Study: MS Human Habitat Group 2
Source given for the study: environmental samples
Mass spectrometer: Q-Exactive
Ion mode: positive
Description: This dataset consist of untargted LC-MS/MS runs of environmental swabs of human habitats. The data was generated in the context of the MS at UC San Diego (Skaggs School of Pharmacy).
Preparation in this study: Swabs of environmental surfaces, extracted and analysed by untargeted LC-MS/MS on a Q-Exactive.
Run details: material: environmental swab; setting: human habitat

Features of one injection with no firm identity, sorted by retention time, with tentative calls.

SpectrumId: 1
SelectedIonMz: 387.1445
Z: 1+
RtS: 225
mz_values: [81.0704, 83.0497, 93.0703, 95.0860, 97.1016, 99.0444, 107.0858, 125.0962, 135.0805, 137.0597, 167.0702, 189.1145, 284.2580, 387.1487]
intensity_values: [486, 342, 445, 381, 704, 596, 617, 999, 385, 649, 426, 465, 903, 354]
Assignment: Ion formula probably C21H23O7+. This scan alone may not settle the call. Estimated probability 0.71.
Peaks: 81.0704 C6H9+; 83.0497 C5H7O+; 93.0703 C7H9+; 95.0860 C7H11+; 97.1016 C7H13+; 99.0444 C5H7O2+; 107.0858 C8H11+; 137.0597 C8H9O2+; 167.0702 C9H11O3+; 387.1487 C21H23O7+ (precursor)

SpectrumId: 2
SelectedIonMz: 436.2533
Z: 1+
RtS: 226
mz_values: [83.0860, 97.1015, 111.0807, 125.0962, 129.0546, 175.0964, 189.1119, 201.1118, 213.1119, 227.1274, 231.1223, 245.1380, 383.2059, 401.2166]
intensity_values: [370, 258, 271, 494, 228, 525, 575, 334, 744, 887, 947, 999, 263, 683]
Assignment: Ion formula probably C20H38NO9+.
Peaks: 83.0860 C6H11+; 97.1015 C7H13+; 111.0807 C7H11O+; 129.0546 C6H9O3+; 175.0964 C8H15O4+; 189.1119 C9H17O4+; 201.1118 C10H17O4+; 213.1119 C11H17O4+; 227.1274 C12H19O4+; 231.1223 C11H19O5+; 245.1380 C12H21O5+ loss of C8H17NO4; 383.2059 C20H31O7+ loss of 2 H2O + NH3; 401.2166 C20H33O8+ loss of H2O + NH3

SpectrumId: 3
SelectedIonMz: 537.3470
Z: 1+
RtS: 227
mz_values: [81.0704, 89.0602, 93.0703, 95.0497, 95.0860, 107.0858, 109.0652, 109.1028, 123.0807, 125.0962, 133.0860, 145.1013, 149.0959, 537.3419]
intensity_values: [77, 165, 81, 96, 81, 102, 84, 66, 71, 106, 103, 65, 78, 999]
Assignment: Low-mass fragments fit 145.1013 C11H13+, 133.0860 C6H13O3+, 109.0652 C7H9O+, 107.0858 C8H11+, 95.0860 C7H11+, 95.0497 C6H7O+, 93.0703 C7H9+, 89.0602 C4H9O2+, 81.0704 C6H9+.

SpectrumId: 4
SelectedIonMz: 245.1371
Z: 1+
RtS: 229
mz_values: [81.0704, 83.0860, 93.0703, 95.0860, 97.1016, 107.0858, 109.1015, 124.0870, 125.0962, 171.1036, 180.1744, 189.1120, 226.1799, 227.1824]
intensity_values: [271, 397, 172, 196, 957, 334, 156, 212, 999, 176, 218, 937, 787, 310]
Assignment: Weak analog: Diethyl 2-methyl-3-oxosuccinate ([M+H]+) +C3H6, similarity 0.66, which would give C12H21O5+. Ranked ion formulas (unconfirmed): C12H21O5+ (68% of fragment height). Low-mass fragments fit 124.0870 C6H10N3+, 109.1015 C8H13+, 107.0858 C8H11+, 97.1016 C7H13+, 95.0860 C7H11+, 93.0703 C7H9+, 83.0860 C6H11+, 81.0704 C6H9+.

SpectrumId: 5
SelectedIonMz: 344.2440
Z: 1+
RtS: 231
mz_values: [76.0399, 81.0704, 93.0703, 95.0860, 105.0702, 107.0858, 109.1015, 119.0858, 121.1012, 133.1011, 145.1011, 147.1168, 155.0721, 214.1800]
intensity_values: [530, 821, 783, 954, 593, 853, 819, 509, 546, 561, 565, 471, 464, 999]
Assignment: Ion formula probably C18H34NO5+. This scan alone may not settle the call. Estimated probability 0.67.
Peaks: 81.0704 C6H9+; 93.0703 C7H9+; 95.0860 C7H11+; 105.0702 C8H9+; 107.0858 C8H11+; 109.1015 C8H13+; 119.0858 C9H11+; 133.1011 C10H13+; 145.1011 C11H13+ loss of C7H21NO5; 147.1168 C11H15+ loss of C7H19NO5; 214.1800 C12H24NO2+ loss of C6H10O3

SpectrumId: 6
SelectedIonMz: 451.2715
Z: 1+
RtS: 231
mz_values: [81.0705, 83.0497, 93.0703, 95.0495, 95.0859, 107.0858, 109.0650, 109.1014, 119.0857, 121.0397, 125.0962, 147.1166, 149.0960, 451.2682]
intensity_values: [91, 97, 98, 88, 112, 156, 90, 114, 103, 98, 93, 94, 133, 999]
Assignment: Ranked ion formulas (unconfirmed): C26H35N4O3+ (100% of fragment height). Low-mass fragments fit 147.1166 C11H15+, 119.0857 C9H11+, 109.1014 C8H13+, 109.0650 C7H9O+, 107.0858 C8H11+, 95.0859 C7H11+, 95.0495 C6H7O+, 93.0703 C7H9+, 83.0497 C5H7O+, 81.0705 C6H9+.

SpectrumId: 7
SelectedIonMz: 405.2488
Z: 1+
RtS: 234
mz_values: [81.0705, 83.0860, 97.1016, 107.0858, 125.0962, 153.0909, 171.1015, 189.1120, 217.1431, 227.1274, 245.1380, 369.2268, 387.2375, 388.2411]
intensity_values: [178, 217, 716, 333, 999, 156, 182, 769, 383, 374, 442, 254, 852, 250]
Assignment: Ion formula probably C20H37O8+.
Peaks: 81.0705 C6H9+; 83.0860 C6H11+; 97.1016 C7H13+; 107.0858 C8H11+; 153.0909 C9H13O2+; 171.1015 C9H15O3+; 189.1120 C9H17O4+; 217.1431 C11H21O4+ loss of C9H16O4; 227.1274 C12H19O4+ loss of C8H18O4; 245.1380 C12H21O5+ loss of C8H16O3; 369.2268 C20H33O6+ loss of 2 H2O; 387.2375 C20H35O7+ loss of H2O

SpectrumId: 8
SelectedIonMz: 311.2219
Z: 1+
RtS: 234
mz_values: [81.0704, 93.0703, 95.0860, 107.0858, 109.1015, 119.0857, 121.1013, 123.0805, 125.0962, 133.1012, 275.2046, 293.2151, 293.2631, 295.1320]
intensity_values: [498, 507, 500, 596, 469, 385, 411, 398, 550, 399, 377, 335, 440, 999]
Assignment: The ion is C18H31O4+. Estimated probability 1.00.
Candidates for C18H30O4 [M+H]+, with the chance of each: 0.17 Sterebin A, CC(=O)C=CC1C(C)(O)C(O)C(O)C2C(C)(C)CCCC21C; 0.83 other
Peaks: 81.0704 C6H9+; 93.0703 C7H9+; 95.0860 C7H11+; 107.0858 C8H11+; 109.1015 C8H13+; 119.0857 C9H11+ loss of C9H20O4; 133.1012 C10H13+ loss of C8H18O4

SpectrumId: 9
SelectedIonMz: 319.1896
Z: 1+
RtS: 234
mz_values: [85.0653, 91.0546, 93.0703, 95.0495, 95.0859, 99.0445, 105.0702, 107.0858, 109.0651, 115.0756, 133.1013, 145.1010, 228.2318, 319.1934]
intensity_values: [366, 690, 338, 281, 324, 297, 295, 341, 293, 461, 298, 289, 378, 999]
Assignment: Low-mass fragments fit 145.1010 C11H13+, 133.1013 C10H13+, 115.0756 C6H11O2+, 109.0651 C7H9O+, 107.0858 C8H11+, 105.0702 C8H9+, 99.0445 C5H7O2+, 95.0859 C7H11+, 95.0495 C6H7O+, 93.0703 C7H9+, 91.0546 C7H7+, 85.0653 C5H9O+.

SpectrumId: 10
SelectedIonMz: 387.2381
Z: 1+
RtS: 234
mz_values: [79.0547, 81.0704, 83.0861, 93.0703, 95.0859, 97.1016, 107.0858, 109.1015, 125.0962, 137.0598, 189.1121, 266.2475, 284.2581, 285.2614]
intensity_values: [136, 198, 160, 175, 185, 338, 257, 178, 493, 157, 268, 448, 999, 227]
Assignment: The ion is C20H35O7+. This scan alone may not settle the call. Estimated probability 0.92.
Peaks: 79.0547 C6H7+; 81.0704 C6H9+; 83.0861 C6H11+; 93.0703 C7H9+; 95.0859 C7H11+; 97.1016 C7H13+; 107.0858 C8H11+; 109.1015 C8H13+; 137.0598 C8H9O2+; 189.1121 C9H17O4+ loss of C11H18O3

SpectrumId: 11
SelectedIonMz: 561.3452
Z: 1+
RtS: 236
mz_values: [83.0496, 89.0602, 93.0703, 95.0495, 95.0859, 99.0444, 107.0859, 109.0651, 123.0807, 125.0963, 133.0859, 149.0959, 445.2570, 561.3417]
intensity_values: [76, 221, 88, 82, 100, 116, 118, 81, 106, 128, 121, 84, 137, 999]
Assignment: Low-mass fragments fit 133.0859 C6H13O3+, 109.0651 C7H9O+, 107.0859 C8H11+, 99.0444 C5H7O2+, 95.0859 C7H11+, 95.0495 C6H7O+, 93.0703 C7H9+, 89.0602 C4H9O2+, 83.0496 C5H7O+.

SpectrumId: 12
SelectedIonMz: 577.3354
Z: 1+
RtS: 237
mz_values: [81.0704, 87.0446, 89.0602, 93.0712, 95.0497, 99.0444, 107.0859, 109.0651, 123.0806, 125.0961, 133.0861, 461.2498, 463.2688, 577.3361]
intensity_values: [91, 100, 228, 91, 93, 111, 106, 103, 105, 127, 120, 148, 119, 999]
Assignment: Low-mass fragments fit 133.0861 C6H13O3+, 109.0651 C7H9O+, 107.0859 C8H11+, 99.0444 C5H7O2+, 95.0497 C6H7O+, 89.0602 C4H9O2+, 87.0446 C4H7O2+, 81.0704 C6H9+.

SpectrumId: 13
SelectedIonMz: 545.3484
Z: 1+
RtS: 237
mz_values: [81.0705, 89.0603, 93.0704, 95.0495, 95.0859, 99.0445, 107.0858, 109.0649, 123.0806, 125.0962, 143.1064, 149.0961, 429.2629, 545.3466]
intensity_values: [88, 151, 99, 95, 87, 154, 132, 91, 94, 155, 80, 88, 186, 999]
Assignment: Ranked ion formulas (unconfirmed): C32H49O7+ (100% of fragment height). Low-mass fragments fit 149.0961 C10H13O+, 109.0649 C7H9O+, 107.0858 C8H11+, 99.0445 C5H7O2+, 95.0859 C7H11+, 95.0495 C6H7O+, 93.0704 C7H9+, 89.0603 C4H9O2+, 81.0705 C6H9+.

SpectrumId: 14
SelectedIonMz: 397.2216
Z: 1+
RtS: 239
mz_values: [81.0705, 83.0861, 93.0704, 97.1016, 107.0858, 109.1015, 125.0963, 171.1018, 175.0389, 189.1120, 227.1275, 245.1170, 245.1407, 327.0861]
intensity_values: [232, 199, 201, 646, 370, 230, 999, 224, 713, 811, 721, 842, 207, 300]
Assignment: Ranked ion formulas (unconfirmed): C21H33O7+ (80% of fragment height). The first would be C21H32O7 as [M+H]+. Under C21H33O7+: fragments: 227.1275 C12H19O4+, 189.1120 C9H17O4+, 175.0389 C10H7O3+, 171.1018 C9H15O3+, 109.1015 C8H13+, 107.0858 C8H11+, 97.1016 C7H13+, 93.0704 C7H9+, 83.0861 C6H11+, 81.0705 C6H9+.

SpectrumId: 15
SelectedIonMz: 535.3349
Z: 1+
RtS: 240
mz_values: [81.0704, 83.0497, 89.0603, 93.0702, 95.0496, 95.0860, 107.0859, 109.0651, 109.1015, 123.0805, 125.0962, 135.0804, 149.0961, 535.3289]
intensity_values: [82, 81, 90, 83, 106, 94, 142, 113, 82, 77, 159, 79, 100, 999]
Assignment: Low-mass fragments fit 149.0961 C10H13O+, 109.1015 C8H13+, 109.0651 C7H9O+, 107.0859 C8H11+, 95.0860 C7H11+, 95.0496 C6H7O+, 93.0702 C7H9+, 89.0603 C4H9O2+, 83.0497 C5H7O+, 81.0704 C6H9+.

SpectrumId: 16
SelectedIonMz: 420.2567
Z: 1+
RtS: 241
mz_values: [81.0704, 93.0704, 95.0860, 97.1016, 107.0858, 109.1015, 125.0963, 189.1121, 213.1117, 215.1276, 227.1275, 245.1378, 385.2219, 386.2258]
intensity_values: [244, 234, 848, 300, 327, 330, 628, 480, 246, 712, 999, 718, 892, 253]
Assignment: Ion formula probably C20H38NO8+.
Peaks: 81.0704 C6H9+; 93.0704 C7H9+; 95.0860 C7H11+; 97.1016 C7H13+; 107.0858 C8H11+; 109.1015 C8H13+; 189.1121 C9H17O4+; 213.1117 C11H17O4+; 215.1276 C11H19O4+; 227.1275 C12H19O4+ loss of C8H19NO4; 245.1378 C12H21O5+ loss of C8H17NO3; 385.2219 C20H33O7+ loss of H2O + NH3

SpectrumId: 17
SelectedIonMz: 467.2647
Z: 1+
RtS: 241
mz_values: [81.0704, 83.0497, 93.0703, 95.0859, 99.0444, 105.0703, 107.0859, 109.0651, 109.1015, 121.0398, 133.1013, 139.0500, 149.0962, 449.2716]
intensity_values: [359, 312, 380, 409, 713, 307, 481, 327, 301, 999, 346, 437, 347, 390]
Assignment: Ranked ion formulas (unconfirmed): C26H35N4O4+ (95% of fragment height). Low-mass fragments fit 149.0962 C10H13O+, 139.0500 C6H7N2O2+, 133.1013 C10H13+, 109.1015 C8H13+, 109.0651 C7H9O+, 107.0859 C8H11+, 105.0703 C8H9+, 99.0444 C5H7O2+, 95.0859 C7H11+, 93.0703 C7H9+, 83.0497 C5H7O+, 81.0704 C6H9+.

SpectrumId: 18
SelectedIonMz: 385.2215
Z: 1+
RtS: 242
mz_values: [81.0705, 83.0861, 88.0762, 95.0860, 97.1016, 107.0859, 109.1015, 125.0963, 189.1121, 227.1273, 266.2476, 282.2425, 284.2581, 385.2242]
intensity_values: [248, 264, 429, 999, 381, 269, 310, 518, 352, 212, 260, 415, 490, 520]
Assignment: Ion formula probably C20H33O7+. Another ion of the same compound would help confirm this. Estimated probability 0.87.
Peaks: 81.0705 C6H9+; 83.0861 C6H11+; 95.0860 C7H11+; 97.1016 C7H13+; 107.0859 C8H11+; 109.1015 C8H13+; 189.1121 C9H17O4+ loss of C11H16O3; 227.1273 C12H19O4+ loss of C8H14O3; 385.2242 C20H33O7+ (precursor)

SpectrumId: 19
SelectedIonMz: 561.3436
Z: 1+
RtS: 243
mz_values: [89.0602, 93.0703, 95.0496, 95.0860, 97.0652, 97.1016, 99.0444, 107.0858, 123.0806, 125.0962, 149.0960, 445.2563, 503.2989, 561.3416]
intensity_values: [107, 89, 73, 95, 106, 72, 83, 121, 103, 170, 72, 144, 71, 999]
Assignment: Low-mass fragments fit 107.0858 C8H11+, 99.0444 C5H7O2+, 97.1016 C7H13+, 97.0652 C6H9O+, 95.0860 C7H11+, 95.0496 C6H7O+, 93.0703 C7H9+, 89.0602 C4H9O2+.

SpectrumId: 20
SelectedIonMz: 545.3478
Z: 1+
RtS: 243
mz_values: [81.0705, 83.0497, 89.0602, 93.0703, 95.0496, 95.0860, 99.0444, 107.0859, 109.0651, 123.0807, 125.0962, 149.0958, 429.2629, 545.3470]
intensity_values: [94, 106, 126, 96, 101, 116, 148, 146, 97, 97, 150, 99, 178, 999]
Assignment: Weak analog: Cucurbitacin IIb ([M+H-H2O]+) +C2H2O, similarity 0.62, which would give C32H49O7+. Ranked ion formulas (unconfirmed): C32H49O7+ (100% of fragment height). Under C32H49O7+: peaks explained: 429.2629 C26H37O5+, 149.0958 C10H13O+, 109.0651 C7H9O+, 107.0859 C8H11+, 99.0444 C5H7O2+, 95.0860 C7H11+, 95.0496 C6H7O+, 93.0703 C7H9+, 83.0497 C5H7O+, 81.0705 C6H9+.

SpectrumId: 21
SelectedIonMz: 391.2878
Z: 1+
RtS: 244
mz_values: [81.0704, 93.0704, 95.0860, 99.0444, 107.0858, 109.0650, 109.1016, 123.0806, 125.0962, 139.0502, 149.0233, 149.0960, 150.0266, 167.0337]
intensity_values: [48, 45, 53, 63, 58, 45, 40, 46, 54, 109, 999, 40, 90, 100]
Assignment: Ranked ion formulas (unconfirmed): C21H43O4S+ (88% of fragment height). Low-mass fragments fit 139.0502 C6H7N2O2+, 107.0858 C8H11+, 99.0444 C5H7O2+, 95.0860 C7H11+.

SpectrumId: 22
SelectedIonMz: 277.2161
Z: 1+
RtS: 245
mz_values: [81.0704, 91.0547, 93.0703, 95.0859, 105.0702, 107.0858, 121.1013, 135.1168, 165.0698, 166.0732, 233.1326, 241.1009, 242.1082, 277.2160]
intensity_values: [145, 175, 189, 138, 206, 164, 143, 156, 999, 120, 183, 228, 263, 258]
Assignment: The ion is C18H29O2+. Estimated probability 0.98.
Peaks: 81.0704 C6H9+ loss of C12H20O2; 91.0547 C7H7+ loss of C11H22O2; 93.0703 C7H9+ loss of C11H20O2; 95.0859 C7H11+ loss of C11H18O2; 105.0702 C8H9+ loss of C10H20O2; 107.0858 C8H11+ loss of C10H18O2; 135.1168 C10H15+ loss of C8H14O2; 277.2160 C18H29O2+ (precursor)

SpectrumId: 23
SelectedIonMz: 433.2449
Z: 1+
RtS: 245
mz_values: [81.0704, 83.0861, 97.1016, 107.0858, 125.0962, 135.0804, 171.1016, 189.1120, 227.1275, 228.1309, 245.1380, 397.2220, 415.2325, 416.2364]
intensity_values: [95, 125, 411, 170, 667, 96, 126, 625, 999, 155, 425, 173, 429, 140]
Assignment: Probably not a sample metabolite as such: magnesium adduct ion, MgC18H39N3O5S+. Estimated probability 0.54.

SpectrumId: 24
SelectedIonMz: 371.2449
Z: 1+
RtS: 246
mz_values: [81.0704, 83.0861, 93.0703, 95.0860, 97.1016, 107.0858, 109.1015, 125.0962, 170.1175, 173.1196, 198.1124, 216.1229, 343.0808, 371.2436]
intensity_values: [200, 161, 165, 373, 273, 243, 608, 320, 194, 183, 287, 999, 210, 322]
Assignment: Low-mass fragments fit 109.1015 C8H13+, 107.0858 C8H11+, 97.1016 C7H13+, 95.0860 C7H11+, 93.0703 C7H9+, 83.0861 C6H11+, 81.0704 C6H9+.

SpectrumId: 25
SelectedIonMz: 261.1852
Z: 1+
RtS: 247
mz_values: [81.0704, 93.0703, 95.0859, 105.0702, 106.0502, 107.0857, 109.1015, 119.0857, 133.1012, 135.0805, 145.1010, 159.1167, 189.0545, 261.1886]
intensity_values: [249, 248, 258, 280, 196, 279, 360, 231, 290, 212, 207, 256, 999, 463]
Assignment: The ion is C17H25O2+. Estimated probability 1.00.
Peaks: 81.0704 C6H9+ loss of C11H16O2; 93.0703 C7H9+ loss of C10H16O2; 95.0859 C7H11+ loss of C10H14O2; 105.0702 C8H9+ loss of C9H16O2; 107.0857 C8H11+ loss of C9H14O2; 109.1015 C8H13+ loss of C9H12O2; 119.0857 C9H11+ loss of C8H14O2; 133.1012 C10H13+ loss of C7H12O2; 145.1010 C11H13+ loss of C6H12O2; 159.1167 C12H15+ loss of C5H10O2

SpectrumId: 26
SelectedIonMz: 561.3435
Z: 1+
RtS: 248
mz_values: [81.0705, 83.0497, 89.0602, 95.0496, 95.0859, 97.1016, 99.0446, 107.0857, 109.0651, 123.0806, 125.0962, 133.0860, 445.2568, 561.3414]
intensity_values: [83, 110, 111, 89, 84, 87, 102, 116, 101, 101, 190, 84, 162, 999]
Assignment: Ranked ion formulas (unconfirmed): C32H49O8+ (100% of fragment height). Low-mass fragments fit 133.0860 C6H13O3+, 109.0651 C7H9O+, 107.0857 C8H11+, 99.0446 C5H7O2+, 97.1016 C7H13+, 95.0859 C7H11+, 95.0496 C6H7O+, 89.0602 C4H9O2+, 83.0497 C5H7O+, 81.0705 C6H9+.

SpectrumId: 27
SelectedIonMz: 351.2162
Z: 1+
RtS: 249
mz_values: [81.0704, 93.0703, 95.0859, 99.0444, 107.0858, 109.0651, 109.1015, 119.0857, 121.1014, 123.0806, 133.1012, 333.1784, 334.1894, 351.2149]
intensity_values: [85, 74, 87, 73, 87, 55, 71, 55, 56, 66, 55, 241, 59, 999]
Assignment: Ion formula probably C20H31O5+. Estimated probability 0.75.
Peaks: 81.0704 C6H9+; 93.0703 C7H9+; 95.0859 C7H11+; 99.0444 C5H7O2+; 107.0858 C8H11+; 109.0651 C7H9O+; 109.1015 C8H13+; 119.0857 C9H11+; 133.1012 C10H13+; 351.2149 C20H31O5+ (precursor)

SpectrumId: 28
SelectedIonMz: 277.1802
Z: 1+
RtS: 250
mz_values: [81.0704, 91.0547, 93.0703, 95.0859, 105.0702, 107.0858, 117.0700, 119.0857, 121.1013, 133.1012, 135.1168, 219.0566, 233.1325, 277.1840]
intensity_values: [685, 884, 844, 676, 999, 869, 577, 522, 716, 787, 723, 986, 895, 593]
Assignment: Ion C17H25O3+, likely [M+H]+ of C17H24O3; structure open. Estimated probability 0.85.
Peaks: 81.0704 C6H9+ loss of C11H16O3; 91.0547 C7H7+ loss of C10H18O3; 93.0703 C7H9+ loss of C10H16O3; 95.0859 C7H11+ loss of C10H14O3; 105.0702 C8H9+ loss of C9H16O3; 107.0858 C8H11+ loss of C9H14O3; 117.0700 C9H9+ loss of C8H16O3; 119.0857 C9H11+ loss of C8H14O3; 133.1012 C10H13+ loss of C7H12O3; 135.1168 C10H15+ loss of C7H10O3

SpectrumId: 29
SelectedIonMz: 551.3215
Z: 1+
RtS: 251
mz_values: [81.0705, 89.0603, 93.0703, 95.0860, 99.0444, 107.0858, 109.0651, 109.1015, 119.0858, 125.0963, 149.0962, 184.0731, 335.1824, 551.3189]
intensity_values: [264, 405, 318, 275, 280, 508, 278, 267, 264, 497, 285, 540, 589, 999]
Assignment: Low-mass fragments fit 149.0962 C10H13O+, 119.0858 C9H11+, 109.1015 C8H13+, 109.0651 C7H9O+, 107.0858 C8H11+, 99.0444 C5H7O2+, 95.0860 C7H11+, 93.0703 C7H9+, 89.0603 C4H9O2+, 81.0705 C6H9+.
